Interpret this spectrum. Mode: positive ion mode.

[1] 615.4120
over 15%:
217.017,615.412 [C37H56N2NaO4+ (precursor)]
up to 15%:
55.055 [C4H7+],67.055 [C5H7+],69.071 [C5H9+],73.029 [C3H5O2+],74.953,81.070 [C6H9+],83.086 [C6H11+],92.019,92.024,95.086 [C7H11+],97.102 [C7H13+],121.101 [C9H13+],125.096 [C8H13O+],195.036,561.488,580.498
Best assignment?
Likely formula C37H56N2O4 ([M+Na]+, ion C37H56N2NaO4+). Another ion of the same compound would help confirm this. Elutes at 9.1 min.

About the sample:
Source: Homo sapiens
MS platform: Q-Exactive MS
Study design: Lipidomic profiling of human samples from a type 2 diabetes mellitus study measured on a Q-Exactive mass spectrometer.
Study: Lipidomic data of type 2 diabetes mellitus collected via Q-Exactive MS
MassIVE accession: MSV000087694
